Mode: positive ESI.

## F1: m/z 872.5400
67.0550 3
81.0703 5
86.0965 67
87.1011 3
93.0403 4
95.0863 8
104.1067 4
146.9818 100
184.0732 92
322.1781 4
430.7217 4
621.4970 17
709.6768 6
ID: Small ions: 95.0863 C7H11+, 86.0965 C5H12N+, 81.0703 C6H9+. RT 6.1 min.

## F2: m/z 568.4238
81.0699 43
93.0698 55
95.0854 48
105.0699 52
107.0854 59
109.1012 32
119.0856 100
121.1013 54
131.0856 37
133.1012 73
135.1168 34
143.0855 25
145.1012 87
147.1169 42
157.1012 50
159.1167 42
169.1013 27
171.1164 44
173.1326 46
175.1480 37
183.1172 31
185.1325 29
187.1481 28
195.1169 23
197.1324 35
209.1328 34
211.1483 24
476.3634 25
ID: Ranked ion formulas (unconfirmed): C32H58NO7+ (score 0.19, explains 100%). Small ions: 173.1326 C13H17+, 171.1164 C13H15+, 169.1013 C13H13+, 159.1167 C12H15+, 157.1012 C12H13+, 147.1169 C11H15+, 145.1012 C11H13+, 143.0855 C11H11+, 135.1168 C10H15+, 133.1012 C10H13+, 131.0856 C10H11+, 121.1013 C9H13+, 119.0856 C9H11+, 109.1012 C8H13+, 107.0854 C8H11+, 105.0699 C8H9+, 95.0854 C7H11+, 93.0698 C7H9+, 81.0699 C6H9+. RT 5.9 min.

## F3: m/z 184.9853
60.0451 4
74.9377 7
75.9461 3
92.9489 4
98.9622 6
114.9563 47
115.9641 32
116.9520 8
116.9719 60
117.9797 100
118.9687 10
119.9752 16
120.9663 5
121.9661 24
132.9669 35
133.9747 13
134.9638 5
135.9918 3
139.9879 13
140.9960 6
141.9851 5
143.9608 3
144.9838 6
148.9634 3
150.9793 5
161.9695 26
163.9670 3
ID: Likely inorganic or metal-containing ion. (p = 0.80). RT 5.9 min.

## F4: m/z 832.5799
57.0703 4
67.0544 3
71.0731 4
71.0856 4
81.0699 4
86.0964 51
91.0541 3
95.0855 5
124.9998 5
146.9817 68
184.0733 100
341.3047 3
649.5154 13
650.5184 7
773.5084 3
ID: Ion formula probably C46H84NNaO8P+. Class: Glycerophospholipids. (p = 0.81). RT 5.9 min.
Annotated peaks: m/z 146.9817 C2H5NaO4P+; m/z 95.0855 C7H11+; m/z 86.0964 C5H12N+; m/z 71.0856 C5H11+; m/z 57.0703 C4H9+

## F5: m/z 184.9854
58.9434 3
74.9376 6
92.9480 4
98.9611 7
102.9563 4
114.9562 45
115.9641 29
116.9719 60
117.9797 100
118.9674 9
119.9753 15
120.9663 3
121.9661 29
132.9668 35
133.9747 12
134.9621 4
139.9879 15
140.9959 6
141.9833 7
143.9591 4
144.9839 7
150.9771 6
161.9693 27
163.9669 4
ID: Likely inorganic or metal-containing ion. (p = 0.80). RT 6.3 min.

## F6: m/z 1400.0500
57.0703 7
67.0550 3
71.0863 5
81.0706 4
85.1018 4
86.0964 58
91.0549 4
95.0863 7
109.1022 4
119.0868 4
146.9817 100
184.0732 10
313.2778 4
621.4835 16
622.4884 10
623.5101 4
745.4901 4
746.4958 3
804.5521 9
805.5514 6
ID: The ion is C78H149N2O14P2+. This ion alone may not settle the call. Much of the strong signal is not assigned to this ion. RT 5.9 min.

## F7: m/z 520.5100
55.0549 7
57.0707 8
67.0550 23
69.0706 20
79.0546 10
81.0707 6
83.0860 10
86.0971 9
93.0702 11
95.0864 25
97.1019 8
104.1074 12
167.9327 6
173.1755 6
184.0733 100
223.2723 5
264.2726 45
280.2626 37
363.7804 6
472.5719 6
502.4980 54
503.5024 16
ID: Losses from the precursor: H2O to 502.4980. Small ions: 173.1755 C8H21N4+, 104.1074 C5H14NO+, 97.1019 C7H13+, 95.0864 C7H11+, 93.0702 C7H9+, 86.0971 C5H12N+, 83.0860 C6H11+, 81.0707 C6H9+, 79.0546 C6H7+, 69.0706 C5H9+, 67.0550 C5H7+, 57.0707 C4H9+, 55.0549 C4H7+. RT 6.1 min.

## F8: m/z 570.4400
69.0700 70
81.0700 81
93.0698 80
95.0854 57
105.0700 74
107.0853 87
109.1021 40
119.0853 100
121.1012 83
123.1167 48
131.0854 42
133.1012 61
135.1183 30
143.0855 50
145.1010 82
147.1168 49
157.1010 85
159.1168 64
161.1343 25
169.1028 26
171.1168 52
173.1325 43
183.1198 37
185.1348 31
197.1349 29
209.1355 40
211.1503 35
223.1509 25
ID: Small ions: 173.1325 C13H17+, 171.1168 C13H15+, 159.1168 C12H15+, 157.1010 C12H13+, 147.1168 C11H15+, 145.1010 C11H13+, 143.0855 C11H11+, 133.1012 C10H13+, 131.0854 C10H11+, 123.1167 C9H15+, 121.1012 C9H13+, 119.0853 C9H11+, 107.0853 C8H11+, 105.0700 C8H9+, 95.0854 C7H11+, 93.0698 C7H9+, 81.0700 C6H9+, 69.0700 C5H9+. RT 6.0 min.

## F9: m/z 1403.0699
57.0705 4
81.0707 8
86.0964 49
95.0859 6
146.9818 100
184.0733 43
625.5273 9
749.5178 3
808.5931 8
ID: Small ions: 95.0859 C7H11+, 86.0964 C5H12N+, 81.0707 C6H9+. RT 5.9 min.

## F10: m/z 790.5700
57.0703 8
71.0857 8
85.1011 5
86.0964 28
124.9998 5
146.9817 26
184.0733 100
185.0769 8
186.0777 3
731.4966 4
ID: Ion formula probably C44H82NNaO7P+. (p = 0.56). RT 5.8 min.
Annotated peaks: m/z 146.9817 C2H5NaO4P+; m/z 86.0964 C5H12N+; m/z 85.1011 C6H13+; m/z 71.0857 C5H11+; m/z 57.0703 C4H9+

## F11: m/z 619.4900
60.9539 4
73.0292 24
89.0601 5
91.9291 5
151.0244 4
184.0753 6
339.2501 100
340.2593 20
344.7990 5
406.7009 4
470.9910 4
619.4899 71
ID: Ranked ion formulas (unconfirmed): C33H67N2O8+ (score 0.09, explains 71%). Small ions: 73.0292 C3H5O2+. RT 6.1 min.

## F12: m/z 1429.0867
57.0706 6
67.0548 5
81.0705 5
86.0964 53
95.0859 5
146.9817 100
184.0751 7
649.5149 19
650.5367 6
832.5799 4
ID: Ion formula probably C76H156N3O16P2+. This ion alone may not settle the call. RT 6.0 min.

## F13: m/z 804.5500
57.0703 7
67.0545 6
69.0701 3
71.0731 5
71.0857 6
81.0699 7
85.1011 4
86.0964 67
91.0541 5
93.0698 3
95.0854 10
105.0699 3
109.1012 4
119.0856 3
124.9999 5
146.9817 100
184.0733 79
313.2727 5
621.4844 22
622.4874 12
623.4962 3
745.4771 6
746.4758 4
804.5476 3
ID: C44H80NNaO8P+; most likely C44H80NO8P as [M+Na]+. No structure assigned. (p = 0.76). RT 6.2 min.
Annotated peaks: m/z 804.5476 C44H80NNaO8P+ (precursor); m/z 745.4771 C41H71NaO8P+; m/z 313.2727 C19H37O3+; m/z 146.9817 C2H5NaO4P+; m/z 109.1012 C8H13+; m/z 95.0854 C7H11+; m/z 91.0541 C7H7+; m/z 86.0964 C5H12N+; m/z 81.0699 C6H9+; m/z 71.0857 C5H11+; m/z 67.0545 C5H7+; m/z 57.0703 C4H9+

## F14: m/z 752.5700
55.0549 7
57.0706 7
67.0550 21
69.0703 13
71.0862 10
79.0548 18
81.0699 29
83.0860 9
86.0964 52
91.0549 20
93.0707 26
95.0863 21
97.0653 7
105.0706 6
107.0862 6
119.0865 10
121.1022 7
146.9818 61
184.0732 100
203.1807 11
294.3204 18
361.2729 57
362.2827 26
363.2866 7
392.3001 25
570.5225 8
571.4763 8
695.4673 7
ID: Small ions: 107.0862 C8H11+, 105.0706 C8H9+, 97.0653 C6H9O+, 95.0863 C7H11+, 93.0707 C7H9+, 91.0549 C7H7+, 86.0964 C5H12N+, 83.0860 C6H11+, 81.0699 C6H9+, 79.0548 C6H7+, 71.0862 C5H11+, 69.0703 C5H9+, 67.0550 C5H7+, 57.0706 C4H9+, 55.0549 C4H7+. RT 5.9 min.

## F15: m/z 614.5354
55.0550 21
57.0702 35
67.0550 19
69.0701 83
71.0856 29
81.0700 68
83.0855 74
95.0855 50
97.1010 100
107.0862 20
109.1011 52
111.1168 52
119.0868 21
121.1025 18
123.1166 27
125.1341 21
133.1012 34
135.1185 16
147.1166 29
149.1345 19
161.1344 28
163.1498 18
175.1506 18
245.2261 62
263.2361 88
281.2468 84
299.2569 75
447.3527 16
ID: Ion formula probably C36H72NO6+. (p = 0.62). RT 5.9 min.
Annotated peaks: m/z 299.2569 C18H35O3+; m/z 281.2468 C18H33O2+; m/z 263.2361 C18H31O+; m/z 245.2261 C18H29+; m/z 147.1166 C11H15+; m/z 133.1012 C10H13+; m/z 123.1166 C9H15+; m/z 111.1168 C8H15+; m/z 109.1011 C8H13+; m/z 107.0862 C8H11+; m/z 97.1010 C7H13+; m/z 95.0855 C7H11+; m/z 83.0855 C6H11+; m/z 81.0700 C6H9+; m/z 71.0856 C5H11+; m/z 69.0701 C5H9+; m/z 67.0550 C5H7+; m/z 57.0702 C4H9+; m/z 55.0550 C4H7+

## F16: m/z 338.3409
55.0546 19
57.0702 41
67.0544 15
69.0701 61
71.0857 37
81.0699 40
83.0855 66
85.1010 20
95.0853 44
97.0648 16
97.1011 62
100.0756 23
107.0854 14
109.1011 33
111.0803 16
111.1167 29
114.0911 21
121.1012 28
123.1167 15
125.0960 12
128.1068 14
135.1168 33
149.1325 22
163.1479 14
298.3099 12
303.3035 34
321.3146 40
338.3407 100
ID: C22H44NO+; most likely C22H43NO as [M+H]+. No structure assigned. (p = 0.94). RT 6.0 min.
Annotated peaks: m/z 338.3407 C22H44NO+ (precursor); m/z 321.3146 C22H41O+; m/z 303.3035 C22H39+; m/z 298.3099 C19H40NO+; m/z 163.1479 C12H19+; m/z 149.1325 C11H17+; m/z 135.1168 C10H15+; m/z 128.1068 C7H14NO+; m/z 125.0960 C8H13O+; m/z 123.1167 C9H15+; m/z 121.1012 C9H13+; m/z 114.0911 C6H12NO+; m/z 111.1167 C8H15+; m/z 111.0803 C7H11O+; m/z 109.1011 C8H13+; m/z 107.0854 C8H11+; m/z 100.0756 C5H10NO+; m/z 97.1011 C7H13+; m/z 97.0648 C6H9O+; m/z 95.0853 C7H11+; m/z 85.1010 C6H13+; m/z 83.0855 C6H11+; m/z 81.0699 C6H9+; m/z 71.0857 C5H11+; m/z 69.0701 C5H9+; m/z 67.0544 C5H7+; m/z 57.0702 C4H9+; m/z 55.0546 C4H7+

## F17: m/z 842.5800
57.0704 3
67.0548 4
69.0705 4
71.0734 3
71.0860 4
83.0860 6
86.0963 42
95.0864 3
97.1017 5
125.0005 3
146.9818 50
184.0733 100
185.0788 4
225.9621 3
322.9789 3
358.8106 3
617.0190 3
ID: Ion formula probably C46H87KNNaO6P+. This ion alone may not settle the call. (p = 0.70). RT 6.1 min.
Annotated peaks: m/z 146.9818 C2H5NaO4P+; m/z 97.1017 C7H13+; m/z 86.0963 C5H12N+; m/z 83.0860 C6H11+; m/z 71.0860 C5H11+; m/z 69.0705 C5H9+; m/z 67.0548 C5H7+

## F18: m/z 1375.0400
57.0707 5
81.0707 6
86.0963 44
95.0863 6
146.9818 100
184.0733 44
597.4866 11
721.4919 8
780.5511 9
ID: Small ions: 95.0863 C7H11+, 86.0963 C5H12N+, 81.0707 C6H9+, 57.0707 C4H9+. RT 5.9 min.

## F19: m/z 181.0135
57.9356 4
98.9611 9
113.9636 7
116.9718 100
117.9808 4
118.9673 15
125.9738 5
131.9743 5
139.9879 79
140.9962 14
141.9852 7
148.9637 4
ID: Likely inorganic or metal-containing ion. (p = 0.80). RT 6.1 min.

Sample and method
Organism or sample type: Homo sapiens
Mass spectrometer: Q Exactive
Preparation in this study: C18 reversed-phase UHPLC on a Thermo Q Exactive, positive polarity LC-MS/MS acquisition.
Material: blood plasma
Method: C18 RP-UHPLC, positive mode, Q Exactive
Dataset: ONR HumanStudy
Keywords: Sleep
Accession: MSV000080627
